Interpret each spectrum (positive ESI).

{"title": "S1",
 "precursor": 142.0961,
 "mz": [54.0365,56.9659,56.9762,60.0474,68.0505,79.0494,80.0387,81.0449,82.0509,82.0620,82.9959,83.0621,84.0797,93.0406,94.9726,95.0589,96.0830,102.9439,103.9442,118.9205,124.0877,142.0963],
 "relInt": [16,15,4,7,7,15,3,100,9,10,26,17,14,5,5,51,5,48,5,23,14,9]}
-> Fragments with one fitting formula: 81.0449 C4H5N2+. RT = 74 s

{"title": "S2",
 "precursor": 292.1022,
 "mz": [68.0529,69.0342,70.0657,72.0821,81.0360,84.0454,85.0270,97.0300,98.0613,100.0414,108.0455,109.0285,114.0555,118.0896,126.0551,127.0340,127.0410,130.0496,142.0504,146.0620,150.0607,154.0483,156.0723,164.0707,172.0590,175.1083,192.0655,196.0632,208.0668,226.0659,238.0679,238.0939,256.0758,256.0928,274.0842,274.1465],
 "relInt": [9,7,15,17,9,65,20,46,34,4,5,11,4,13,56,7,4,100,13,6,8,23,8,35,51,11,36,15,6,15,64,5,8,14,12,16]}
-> Ion C11H18NO8+, likely [M+H]+ of C11H17NO8; structure open. RT = 82 s.
Annotated peaks: 69.0342: C4H5O+ | 70.0657: C4H8N+ | 72.0821: C4H10N+ | 84.0454: C4H6NO+ | 98.0613: C5H8NO+ | 108.0455: C6H6NO+ | 109.0285: C6H5O2+ | 114.0555: C5H8NO2+ | 126.0551: C6H8NO2+ | 130.0496: C5H8NO3+ | 142.0504: C6H8NO3+ | 164.0707: C9H10NO2+ | 192.0655: C10H10NO3+ | 238.0939: C8H16NO7+
Ranked candidates for C11H17NO8 [M+H]+: N-Fructosyl pyroglutamate, O=C(O)C1CCC(=O)N1CC1(O)OC(CO)C(O)C1O (0.11) | O=C(O)C1CCC(=O)N1C1OC(CO)C(O)C(O)C1O (in silico) (0.05) | O=C(O)C1CCC(=O)N1C1(CO)OC(CO)C(O)C1O (0.04) | none of these (0.80)

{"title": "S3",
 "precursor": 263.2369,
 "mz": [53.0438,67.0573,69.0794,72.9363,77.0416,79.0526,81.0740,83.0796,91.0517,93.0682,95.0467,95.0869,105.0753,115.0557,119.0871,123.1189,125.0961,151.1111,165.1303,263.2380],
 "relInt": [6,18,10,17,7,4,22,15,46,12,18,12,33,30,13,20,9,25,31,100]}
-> Ion formula C18H31O+; adduct and structure open. Some main peaks are unassigned, so the spectrum may be mixed. RT = 10 s

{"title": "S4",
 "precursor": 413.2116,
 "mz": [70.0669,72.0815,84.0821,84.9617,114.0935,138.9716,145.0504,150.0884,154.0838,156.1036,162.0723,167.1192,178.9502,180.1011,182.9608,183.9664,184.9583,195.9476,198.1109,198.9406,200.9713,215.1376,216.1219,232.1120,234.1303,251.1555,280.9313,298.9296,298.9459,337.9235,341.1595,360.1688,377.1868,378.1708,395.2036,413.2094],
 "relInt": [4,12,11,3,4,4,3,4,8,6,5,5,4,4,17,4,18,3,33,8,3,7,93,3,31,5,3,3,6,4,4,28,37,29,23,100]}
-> Neutral losses: H2O to 395.2036. Fragments with one fitting formula: 167.1192 C9H15N2O+, 84.0821 C5H10N+, 72.0815 C4H10N+. RT = 72 s

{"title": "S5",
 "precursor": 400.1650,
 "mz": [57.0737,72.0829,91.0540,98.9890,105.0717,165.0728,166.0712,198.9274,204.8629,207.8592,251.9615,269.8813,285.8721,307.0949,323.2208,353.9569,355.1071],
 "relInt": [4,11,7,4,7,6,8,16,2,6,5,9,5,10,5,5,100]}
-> Neutral losses: C2H7N to 355.1071. Fragments with one fitting formula: 91.0540 C7H7+. RT = 17 s

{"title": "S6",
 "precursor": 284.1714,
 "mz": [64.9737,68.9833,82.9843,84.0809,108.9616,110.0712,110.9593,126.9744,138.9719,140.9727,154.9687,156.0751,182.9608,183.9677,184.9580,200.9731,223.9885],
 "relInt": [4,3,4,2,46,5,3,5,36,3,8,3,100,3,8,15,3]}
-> Ion formula probably C12H22N5O3+. The call may need more than this one scan. Some main peaks are unassigned, so the spectrum may be mixed. RT = 69 s

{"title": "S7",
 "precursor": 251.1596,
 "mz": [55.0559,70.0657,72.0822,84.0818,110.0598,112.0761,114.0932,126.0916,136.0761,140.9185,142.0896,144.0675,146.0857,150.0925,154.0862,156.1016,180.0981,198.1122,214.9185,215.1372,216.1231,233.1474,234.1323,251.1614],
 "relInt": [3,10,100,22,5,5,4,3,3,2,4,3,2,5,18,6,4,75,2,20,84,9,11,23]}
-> Ion C10H23N2O5+, likely [M+H]+ of C10H22N2O5; structure open. Class: Organooxygen compounds. RT = 71 s.
Annotated peaks: 70.0657: C4H8N+ | 84.0818: C5H10N+ | 110.0598: C6H8NO+ | 112.0761: C6H10NO+ | 150.0925: C9H12NO+ | 154.0862: C8H12NO2+ | 156.1016: C8H14NO2+ | 198.1122: C10H16NO3+ | 216.1231: C10H18NO4+ | 251.1614: C10H23N2O5+ (precursor)
Ranked candidates for C10H22N2O5 [M+H]+: NCCCCNCC(=O)C(O)C(O)C(O)CO (in silico) (0.10) | NCCCCNCC1(O)OCC(O)C(O)C1O (in silico) (0.06) | NCCCCNC(C=O)C(O)C(O)C(O)CO (in silico) (0.04) | none of these (0.80)

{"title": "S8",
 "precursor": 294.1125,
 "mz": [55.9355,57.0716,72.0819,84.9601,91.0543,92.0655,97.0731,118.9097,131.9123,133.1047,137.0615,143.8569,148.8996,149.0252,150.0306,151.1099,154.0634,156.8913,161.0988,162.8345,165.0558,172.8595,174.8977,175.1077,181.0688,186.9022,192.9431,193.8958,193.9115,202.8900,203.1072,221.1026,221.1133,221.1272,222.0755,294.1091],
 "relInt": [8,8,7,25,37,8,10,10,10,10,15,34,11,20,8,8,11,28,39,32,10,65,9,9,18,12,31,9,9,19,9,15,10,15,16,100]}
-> Fragments with one fitting formula: 91.0543 C7H7+, 72.0819 C4H10N+. RT = 33 s

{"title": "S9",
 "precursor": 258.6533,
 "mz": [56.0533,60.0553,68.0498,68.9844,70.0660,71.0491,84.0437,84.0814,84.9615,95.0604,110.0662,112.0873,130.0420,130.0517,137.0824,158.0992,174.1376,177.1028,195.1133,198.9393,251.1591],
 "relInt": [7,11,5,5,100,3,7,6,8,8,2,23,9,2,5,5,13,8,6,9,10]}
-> No confident match or formula. RT = 68 s

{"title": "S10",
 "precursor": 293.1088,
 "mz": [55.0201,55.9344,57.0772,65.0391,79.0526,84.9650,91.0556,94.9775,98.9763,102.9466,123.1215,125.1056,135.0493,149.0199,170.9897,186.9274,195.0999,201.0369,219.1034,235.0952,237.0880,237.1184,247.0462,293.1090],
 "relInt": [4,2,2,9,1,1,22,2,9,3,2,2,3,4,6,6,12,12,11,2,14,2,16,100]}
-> Fragments with one fitting formula: 91.0556 C7H7+, 65.0391 C5H5+. RT = 11 s

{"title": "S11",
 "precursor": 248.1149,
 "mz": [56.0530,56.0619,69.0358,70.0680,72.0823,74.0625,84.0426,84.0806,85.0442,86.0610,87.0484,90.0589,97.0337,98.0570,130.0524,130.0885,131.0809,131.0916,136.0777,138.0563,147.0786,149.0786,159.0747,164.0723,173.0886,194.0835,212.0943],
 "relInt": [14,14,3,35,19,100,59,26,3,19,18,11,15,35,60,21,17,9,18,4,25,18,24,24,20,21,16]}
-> Neutral losses: 2 H2O to 212.0943, 3 H2O to 194.0835, C6H8O6 to 72.0823. Fragments with one fitting formula: 131.0809 C5H11N2O2+, 86.0610 C4H8NO+, 84.0806 C5H10N+. RT = 77 s

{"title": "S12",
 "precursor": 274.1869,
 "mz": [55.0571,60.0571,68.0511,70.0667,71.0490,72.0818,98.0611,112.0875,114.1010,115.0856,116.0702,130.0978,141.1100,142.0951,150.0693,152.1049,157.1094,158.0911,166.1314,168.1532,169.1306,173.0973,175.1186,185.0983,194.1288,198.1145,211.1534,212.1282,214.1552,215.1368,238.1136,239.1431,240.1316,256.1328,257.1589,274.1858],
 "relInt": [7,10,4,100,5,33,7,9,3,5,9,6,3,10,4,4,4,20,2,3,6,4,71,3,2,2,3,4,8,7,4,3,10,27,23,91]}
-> Ion C11H24N5O3+, likely [M+H]+ of C11H23N5O3; structure open. RT = 77 s

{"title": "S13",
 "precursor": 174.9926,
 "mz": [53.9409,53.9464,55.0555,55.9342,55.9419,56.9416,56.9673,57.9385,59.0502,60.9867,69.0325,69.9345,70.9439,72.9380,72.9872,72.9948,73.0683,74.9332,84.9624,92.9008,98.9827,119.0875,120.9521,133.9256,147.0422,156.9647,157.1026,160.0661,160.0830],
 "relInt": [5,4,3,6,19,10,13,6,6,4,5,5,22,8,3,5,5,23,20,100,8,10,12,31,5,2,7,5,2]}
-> Reads as inorganic or metal-containing ion. RT = 14 s

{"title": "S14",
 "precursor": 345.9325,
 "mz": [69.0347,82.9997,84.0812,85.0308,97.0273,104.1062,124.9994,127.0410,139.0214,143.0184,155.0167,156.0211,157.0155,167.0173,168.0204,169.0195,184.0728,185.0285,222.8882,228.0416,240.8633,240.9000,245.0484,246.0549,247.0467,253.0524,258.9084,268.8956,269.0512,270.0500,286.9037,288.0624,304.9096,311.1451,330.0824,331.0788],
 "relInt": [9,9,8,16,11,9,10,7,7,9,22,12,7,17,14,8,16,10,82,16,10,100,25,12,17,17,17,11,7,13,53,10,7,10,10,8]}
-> Fragments with one fitting formula: 104.1062 C5H14NO+, 84.0812 C5H10N+, 69.0347 C4H5O+. RT = 74 s

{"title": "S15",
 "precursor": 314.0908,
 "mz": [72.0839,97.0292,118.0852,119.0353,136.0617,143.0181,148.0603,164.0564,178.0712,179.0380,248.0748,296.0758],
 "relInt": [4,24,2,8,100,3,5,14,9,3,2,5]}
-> Ion formula probably C14H12N5O4+. RT = 81 s.
Annotated peaks: 97.0292: C5H5O2+ | 164.0564: C6H6N5O+

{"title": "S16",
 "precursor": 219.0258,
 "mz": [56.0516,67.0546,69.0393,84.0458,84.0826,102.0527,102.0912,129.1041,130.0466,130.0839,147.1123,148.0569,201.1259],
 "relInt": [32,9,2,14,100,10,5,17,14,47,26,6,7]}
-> Fragments with one fitting formula: 67.0546 C5H7+. RT = 76 s

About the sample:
Source given for the study: vinegar
Mass spectrometer: Agilent 5977B,  TripleTOF5600
Material: commercial vinegar
Project: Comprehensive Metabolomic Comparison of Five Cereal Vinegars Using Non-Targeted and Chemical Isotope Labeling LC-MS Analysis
